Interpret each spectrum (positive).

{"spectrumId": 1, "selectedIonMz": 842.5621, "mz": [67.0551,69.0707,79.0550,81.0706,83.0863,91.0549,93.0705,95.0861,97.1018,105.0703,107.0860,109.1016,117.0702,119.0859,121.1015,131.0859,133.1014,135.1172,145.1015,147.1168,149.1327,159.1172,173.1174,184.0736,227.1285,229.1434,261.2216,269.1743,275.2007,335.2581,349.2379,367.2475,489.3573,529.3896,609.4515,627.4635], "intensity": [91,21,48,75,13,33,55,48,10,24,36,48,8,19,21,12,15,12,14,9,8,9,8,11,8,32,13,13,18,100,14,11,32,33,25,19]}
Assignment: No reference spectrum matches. No confident formula. Small ions: 173.1174 C9H17O3+, 159.1172 C12H15+, 149.1327 C11H17+, 147.1168 C11H15+, 145.1015 C11H13+, 135.1172 C10H15+, 133.1014 C10H13+, 131.0859 C10H11+, 121.1015 C9H13+, 119.0859 C9H11+, 117.0702 C9H9+, 109.1016 C8H13+, 107.0860 C8H11+, 105.0703 C8H9+, 97.1018 C7H13+, 95.0861 C7H11+, 93.0705 C7H9+, 91.0549 C7H7+. CE 27.5.

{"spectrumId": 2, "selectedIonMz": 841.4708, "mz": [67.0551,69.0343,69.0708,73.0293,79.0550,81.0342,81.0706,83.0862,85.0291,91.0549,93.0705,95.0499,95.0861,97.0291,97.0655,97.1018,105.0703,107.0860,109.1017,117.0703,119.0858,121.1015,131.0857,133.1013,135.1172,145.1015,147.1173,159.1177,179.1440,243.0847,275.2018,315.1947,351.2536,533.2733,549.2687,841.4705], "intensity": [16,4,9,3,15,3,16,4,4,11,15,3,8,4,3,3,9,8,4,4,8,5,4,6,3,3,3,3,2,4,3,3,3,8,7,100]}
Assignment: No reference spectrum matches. No confident formula. Small ions: 147.1173 C11H15+, 145.1015 C11H13+, 135.1172 C10H15+, 133.1013 C10H13+, 131.0857 C10H11+, 121.1015 C9H13+, 119.0858 C9H11+, 117.0703 C9H9+, 109.1017 C8H13+, 107.0860 C8H11+, 105.0703 C8H9+, 97.1018 C7H13+, 95.0861 C7H11+, 93.0705 C7H9+, 91.0549 C7H7+. CE 27.5.

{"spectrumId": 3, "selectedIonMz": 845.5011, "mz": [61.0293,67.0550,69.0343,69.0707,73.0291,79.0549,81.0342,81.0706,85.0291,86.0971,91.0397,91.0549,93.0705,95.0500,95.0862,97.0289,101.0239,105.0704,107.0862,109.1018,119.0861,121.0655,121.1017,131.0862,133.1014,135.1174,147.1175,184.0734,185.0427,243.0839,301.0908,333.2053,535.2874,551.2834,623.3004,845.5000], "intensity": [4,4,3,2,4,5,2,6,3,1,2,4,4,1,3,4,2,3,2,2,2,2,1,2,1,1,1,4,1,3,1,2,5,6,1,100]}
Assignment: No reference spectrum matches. No confident formula. Small ions: 147.1175 C11H15+, 135.1174 C10H15+, 133.1014 C10H13+, 131.0862 C10H11+, 121.1017 C9H13+, 121.0655 C8H9O+, 119.0861 C9H11+, 109.1018 C8H13+, 107.0862 C8H11+, 105.0704 C8H9+, 101.0239 C4H5O3+, 97.0289 C5H5O2+, 93.0705 C7H9+, 91.0549 C7H7+. CE 27.5.

{"spectrumId": 4, "selectedIonMz": 836.5159, "mz": [67.0551,69.0343,69.0707,79.0550,81.0344,81.0707,83.0862,91.0549,93.0705,95.0498,95.0862,97.0290,97.0654,97.1017,105.0704,107.0497,107.0860,109.1018,117.0701,119.0859,121.1016,125.0965,131.0858,133.1014,145.1015,147.1172,149.0965,159.1170,179.1434,223.1329,273.1854,275.2008,291.1956,349.2378,365.2326,639.4262], "intensity": [37,8,36,31,10,46,9,43,31,9,24,8,32,11,56,18,18,11,15,33,9,7,21,30,11,11,6,9,9,12,12,66,60,27,43,100], "assignment": ["C5H7+","C4H5O+","C5H9+","C6H7+","C5H5O+","C6H9+","C6H11+","C7H7+","C7H9+","C6H7O+","C7H11+","C5H5O2+","C6H9O+","C7H13+","C8H9+","C7H7O+","C8H11+","C8H13+","C9H9+","C9H11+","C9H13+","C8H13O+","C10H11+","C10H13+","C11H13+","C11H15+","C10H13O+","C12H15+","C12H19O+","C13H19O3+","C18H25O2+","C18H27O2+","C18H27O3+","C21H33O4+","C21H33O5+","C39H59O7+"]}
Assignment: C45H74NO13+; most likely C45H70O13 as [M+NH4]+. No structure assigned. Estimated probability 0.87. CE 27.5.

{"spectrumId": 5, "selectedIonMz": 851.4785, "mz": [61.0293,67.0551,69.0343,69.0708,79.0550,81.0342,81.0706,83.0500,83.0862,85.0291,91.0549,93.0705,95.0861,97.0290,105.0703,107.0861,109.1015,117.0703,119.0860,127.0393,129.0700,131.0859,133.1017,143.0856,145.1015,147.1173,155.0861,157.1014,159.1171,169.1015,173.0449,183.1168,517.3900,527.3739,545.3828,689.4272], "intensity": [15,43,36,17,32,49,40,11,10,32,33,30,37,36,36,21,11,15,21,15,16,20,14,16,17,12,12,17,16,14,24,11,13,100,19,27], "assignment": ["C2H5O2+","C5H7+","C4H5O+","C5H9+","C6H7+","C5H5O+","C6H9+","C5H7O+","C6H11+","C4H5O2+","C7H7+","C7H9+","C7H11+","C5H5O2+","C8H9+","C8H11+","C8H13+","C9H9+","C9H11+","C6H7O3+","C10H9+","C10H11+","C10H13+","C11H11+","C11H13+","C11H15+","C12H11+","C12H13+","C12H15+","C13H13+","C7H9O5+","C14H15+","C32H53O5+","C33H51O5+","C33H53O6+","C39H61O10+"]}
Assignment: Ion formula probably C45H71O15+. Estimated probability 0.63. CE 27.5.

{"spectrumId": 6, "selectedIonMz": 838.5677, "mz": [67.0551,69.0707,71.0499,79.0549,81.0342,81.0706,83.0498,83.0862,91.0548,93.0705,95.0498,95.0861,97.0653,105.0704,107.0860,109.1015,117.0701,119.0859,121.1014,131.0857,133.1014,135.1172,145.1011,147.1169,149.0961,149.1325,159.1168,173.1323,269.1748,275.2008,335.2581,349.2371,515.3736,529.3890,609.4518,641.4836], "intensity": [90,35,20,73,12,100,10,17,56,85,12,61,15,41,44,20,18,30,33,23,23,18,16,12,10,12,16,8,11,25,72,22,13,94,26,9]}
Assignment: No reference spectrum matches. No confident formula. Small ions: 173.1323 C13H17+, 159.1168 C12H15+, 149.1325 C11H17+, 149.0961 C10H13O+, 147.1169 C11H15+, 145.1011 C11H13+, 135.1172 C10H15+, 133.1014 C10H13+, 131.0857 C10H11+, 121.1014 C9H13+, 119.0859 C9H11+, 117.0701 C9H9+, 109.1015 C8H13+, 107.0860 C8H11+, 105.0704 C8H9+, 97.0653 C6H9O+, 95.0861 C7H11+, 93.0705 C7H9+, 91.0548 C7H7+, 83.0862 C6H11+. CE 27.5.

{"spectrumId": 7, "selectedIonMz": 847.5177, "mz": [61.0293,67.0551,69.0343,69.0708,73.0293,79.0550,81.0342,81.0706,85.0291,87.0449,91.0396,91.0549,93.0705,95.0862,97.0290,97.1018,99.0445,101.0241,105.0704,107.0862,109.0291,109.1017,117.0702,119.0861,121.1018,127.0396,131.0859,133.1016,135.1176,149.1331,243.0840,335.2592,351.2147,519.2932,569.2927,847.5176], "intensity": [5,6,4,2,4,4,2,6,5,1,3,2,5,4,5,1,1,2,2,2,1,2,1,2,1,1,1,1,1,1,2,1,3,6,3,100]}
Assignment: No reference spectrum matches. No confident formula. Small ions: 149.1331 C11H17+, 133.1016 C10H13+, 131.0859 C10H11+, 127.0396 C6H7O3+, 121.1018 C9H13+, 119.0861 C9H11+, 117.0702 C9H9+, 109.1017 C8H13+, 107.0862 C8H11+, 105.0704 C8H9+, 99.0445 C5H7O2+, 97.1018 C7H13+, 97.0290 C5H5O2+, 95.0862 C7H11+, 93.0705 C7H9+, 91.0396 C3H7O3+. CE 27.5.

{"spectrumId": 8, "selectedIonMz": 838.5310, "mz": [67.0551,69.0707,79.0550,81.0706,83.0500,83.0864,91.0549,93.0705,95.0499,95.0862,105.0704,107.0860,109.0655,109.1016,117.0701,119.0859,121.1016,129.0700,131.0858,133.1015,135.1170,143.0856,145.1013,147.1169,151.1122,159.1173,161.1327,171.1169,241.1956,253.1436,259.2059,273.1857,333.2425,365.2313,529.3517,623.4308], "intensity": [77,22,73,77,12,13,100,67,14,39,96,48,13,51,24,54,20,13,31,85,17,15,25,33,28,16,14,15,16,65,47,13,43,21,13,35], "assignment": ["C5H7+","C5H9+","C6H7+","C6H9+","C5H7O+","C6H11+","C7H7+","C7H9+","C6H7O+","C7H11+","C8H9+","C8H11+","C7H9O+","C8H13+","C9H9+","C9H11+","C9H13+","C10H9+","C10H11+","C10H13+","C10H15+","C11H11+","C11H13+","C11H15+","C10H15O+","C12H15+","C12H17+","C13H15+","C18H25+","C14H21O4+","C18H27O+","C18H25O2+","C21H33O3+","","C32H49O6+",""]}
Assignment: Ion formula probably C45H76NO13+. Estimated probability 0.56. CE 27.5.

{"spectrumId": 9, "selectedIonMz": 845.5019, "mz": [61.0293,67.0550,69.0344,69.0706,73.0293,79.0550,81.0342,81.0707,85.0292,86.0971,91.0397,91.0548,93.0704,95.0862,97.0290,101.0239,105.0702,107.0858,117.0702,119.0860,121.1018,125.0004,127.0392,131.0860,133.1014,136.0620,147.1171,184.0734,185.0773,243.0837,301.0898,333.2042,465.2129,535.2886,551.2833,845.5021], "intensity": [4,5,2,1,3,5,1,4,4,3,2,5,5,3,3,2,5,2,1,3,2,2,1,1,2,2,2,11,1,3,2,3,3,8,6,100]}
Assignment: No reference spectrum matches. No confident formula. Small ions: 147.1171 C11H15+, 136.0620 C5H6N5+, 133.1014 C10H13+, 131.0860 C10H11+, 127.0392 C6H7O3+, 121.1018 C9H13+, 119.0860 C9H11+, 117.0702 C9H9+, 107.0858 C8H11+, 105.0702 C8H9+, 101.0239 C4H5O3+, 97.0290 C5H5O2+, 95.0862 C7H11+, 93.0704 C7H9+, 91.0548 C7H7+, 86.0971 C5H12N+. CE 27.5.

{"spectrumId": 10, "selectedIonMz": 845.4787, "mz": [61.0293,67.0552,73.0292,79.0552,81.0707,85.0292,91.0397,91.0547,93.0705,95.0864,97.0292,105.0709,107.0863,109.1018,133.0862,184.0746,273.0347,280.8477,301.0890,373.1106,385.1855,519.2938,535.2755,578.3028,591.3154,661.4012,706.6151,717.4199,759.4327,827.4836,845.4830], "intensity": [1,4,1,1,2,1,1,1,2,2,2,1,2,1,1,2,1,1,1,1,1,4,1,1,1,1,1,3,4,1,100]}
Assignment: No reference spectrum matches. No confident formula. Small ions: 133.0862 C6H13O3+, 109.1018 C8H13+, 93.0705 C7H9+, 91.0547 C7H7+. CE 27.5.

{"spectrumId": 11, "selectedIonMz": 834.6147, "mz": [59.0500,67.0551,69.0706,71.0864,73.0657,83.0862,85.1019,87.0447,89.0604,97.1019,99.1175,107.0709,113.1330,117.0915,130.0864,131.0704,133.0862,155.1797,175.0963,177.1124,184.0735,213.2214,221.1387,271.2638,283.1750,547.3326,834.6127], "intensity": [26,2,3,84,2,3,78,17,100,3,13,2,5,9,4,8,78,10,6,32,3,17,5,7,2,8,5], "assignment": ["C3H7O+","","","C5H11+","","","C6H13+","C4H7O2+","C4H9O2+","","C7H15+","","C8H17+","C6H13O2+","","C6H11O3+","C6H13O3+","C11H23+","C8H15O4+","C8H17O4+","","C14H29O+","C10H21O5+","C17H35O2+","","C24H51O13+","C41H88NO15+ (precursor)"]}
Assignment: Tentatively CCCCCCCCCCCCCOCCOCCOCCOCCOCCOCCOCCOCCOCCOCCOCCOCCOCCOCCO or a related isomer (C41H84O15, [M+NH4]+). Estimated probability 0.52. CE 27.5.
Candidates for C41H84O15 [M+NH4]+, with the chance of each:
15% CCCCCCCCCCCCCOCCOCCOCCOCCOCCOCCOCCOCCOCCOCCOCCOCCOCCOCCO
10% CCCCCCCCCCOCC(C)OCC(C)OCC(C)OCCOCCOCCOCCOCCOCCOCCOCCOCCOCCOCCO (in silico)
75% not listed

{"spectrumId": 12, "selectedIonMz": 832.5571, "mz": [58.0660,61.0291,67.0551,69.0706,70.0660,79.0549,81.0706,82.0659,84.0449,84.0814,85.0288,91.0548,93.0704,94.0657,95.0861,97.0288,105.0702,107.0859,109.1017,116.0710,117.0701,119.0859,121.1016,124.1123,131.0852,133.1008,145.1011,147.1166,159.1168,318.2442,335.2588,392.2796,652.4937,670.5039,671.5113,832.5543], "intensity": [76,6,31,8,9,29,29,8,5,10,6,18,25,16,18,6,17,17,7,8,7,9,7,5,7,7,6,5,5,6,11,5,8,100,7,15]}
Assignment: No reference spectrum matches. No confident formula. Precursor loses C6H10O5 to 670.5039. Small ions: 159.1168 C12H15+, 145.1011 C11H13+, 133.1008 C10H13+, 131.0852 C10H11+, 124.1123 C8H14N+, 121.1016 C9H13+, 119.0859 C9H11+, 117.0701 C9H9+, 116.0710 C5H10NO2+, 109.1017 C8H13+, 107.0859 C8H11+, 105.0702 C8H9+, 97.0288 C5H5O2+, 95.0861 C7H11+, 94.0657 C6H8N+, 93.0704 C7H9+, 91.0548 C7H7+, 85.0288 C4H5O2+, 84.0814 C5H10N+. CE 27.5.

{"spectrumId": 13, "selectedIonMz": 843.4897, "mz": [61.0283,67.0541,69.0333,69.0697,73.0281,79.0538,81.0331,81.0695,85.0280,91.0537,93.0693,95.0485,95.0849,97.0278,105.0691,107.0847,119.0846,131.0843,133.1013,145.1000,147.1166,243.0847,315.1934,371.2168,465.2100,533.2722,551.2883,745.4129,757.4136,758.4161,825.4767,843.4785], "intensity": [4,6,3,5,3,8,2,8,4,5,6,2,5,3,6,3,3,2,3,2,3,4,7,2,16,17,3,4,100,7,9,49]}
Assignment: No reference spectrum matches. No confident formula. Small ions: 81.0695 C6H9+, 79.0538 C6H7+, 67.0541 C5H7+. CE 27.5.

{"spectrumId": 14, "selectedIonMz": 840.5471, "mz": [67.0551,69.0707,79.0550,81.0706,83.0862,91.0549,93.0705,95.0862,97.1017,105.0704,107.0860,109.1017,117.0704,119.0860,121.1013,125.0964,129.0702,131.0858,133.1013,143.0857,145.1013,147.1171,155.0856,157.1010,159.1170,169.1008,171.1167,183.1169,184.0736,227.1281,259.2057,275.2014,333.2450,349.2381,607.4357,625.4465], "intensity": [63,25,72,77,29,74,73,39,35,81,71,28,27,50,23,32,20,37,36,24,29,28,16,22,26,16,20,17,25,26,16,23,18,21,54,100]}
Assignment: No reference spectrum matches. No confident formula. Small ions: 171.1167 C13H15+, 159.1170 C12H15+, 157.1010 C12H13+, 155.0856 C12H11+, 147.1171 C11H15+, 145.1013 C11H13+, 143.0857 C11H11+, 133.1013 C10H13+, 131.0858 C10H11+, 129.0702 C10H9+, 125.0964 C8H13O+, 121.1013 C9H13+, 119.0860 C9H11+, 117.0704 C9H9+, 109.1017 C8H13+, 107.0860 C8H11+, 105.0704 C8H9+, 97.1017 C7H13+, 95.0862 C7H11+, 93.0705 C7H9+. CE 27.5.

{"spectrumId": 15, "selectedIonMz": 834.5006, "mz": [67.0551,68.0502,70.0660,79.0550,81.0706,91.0549,93.0704,95.0861,96.0814,100.0762,105.0704,107.0859,114.0554,117.0703,119.0860,120.0810,128.0710,131.0858,134.0964,148.1122,164.0709,178.0861,180.1022,258.1854,276.1959,278.2119,304.1909,322.2013,334.2389,378.2280,396.2378,654.4366,655.4407,816.4891,817.4910,834.5002], "intensity": [16,5,23,17,12,19,14,8,4,5,12,6,9,5,8,8,5,6,12,6,9,5,20,5,19,5,41,16,8,6,12,78,5,100,7,10], "assignment": ["C5H7+","C4H6N+","C4H8N+","C6H7+","C6H9+","C7H7+","C7H9+","C7H11+","C6H10N+","C5H10NO+","C8H9+","C8H11+","C5H8NO2+","C9H9+","C9H11+","C8H10N+","C6H10NO2+","C10H11+","C9H12N+","C10H14N+","C9H10NO2+","C10H12NO2+","C10H14NO2+","C17H24NO+","C17H26NO2+","C17H28NO2+","C18H26NO3+","C18H28NO4+","C20H32NO3+","C21H32NO5+","C21H34NO6+","C39H60NO7+","","C45H70NO12+ (H2O lost)","","C45H72NO13+ (precursor)"]}
Assignment: C45H72NO13+; most likely C45H71NO13 as [M+H]+. No structure assigned. Estimated probability 0.81. CE 27.5.

{"spectrumId": 16, "selectedIonMz": 850.6097, "mz": [59.0501,67.0552,69.0707,71.0863,73.0654,79.0549,81.0708,85.1019,87.0447,89.0603,91.0548,93.0705,95.0862,99.1172,103.0759,105.0703,107.0710,109.1014,117.0912,130.0866,131.0704,133.0861,141.1637,175.0970,177.1124,199.2057,221.1388,229.1438,243.2325,256.2634,283.1737,291.1962,491.3629,635.3829,653.4014,850.6077], "intensity": [11,7,3,41,6,2,5,37,21,100,3,2,4,3,7,3,2,3,4,2,5,75,3,5,28,4,5,3,3,3,2,2,3,2,4,2], "assignment": ["C3H7O+","C5H7+","","C5H11+","C4H9O+","","C6H9+","C6H13+","C4H7O2+","C4H9O2+","","","","","C5H11O2+","","","","","","C6H11O3+","C6H13O3+","","C8H15O4+","C8H17O4+","C13H27O+","C10H21O5+","","","","","","","","","C41H88NO16+ (precursor)"]}
Assignment: Tentatively CCCCCCCCCCCOCCOCCOCCOCCOCCOCCOCCOCCOCCOCCOCCOCCOCCOCCOCCO or a related isomer (C41H84O16, [M+NH4]+). Estimated probability 0.52. CE 27.5.
Candidates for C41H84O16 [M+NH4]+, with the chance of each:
40% CCCCCCCCCCCOCCOCCOCCOCCOCCOCCOCCOCCOCCOCCOCCOCCOCCOCCOCCO
60% not listed

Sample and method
Organism listed for the study: Calliandra haematocephala
Instrument: Q Exactive
Dataset: Reference metabolome of Calliandra haematocephala, several tissues, redundant spectra removed
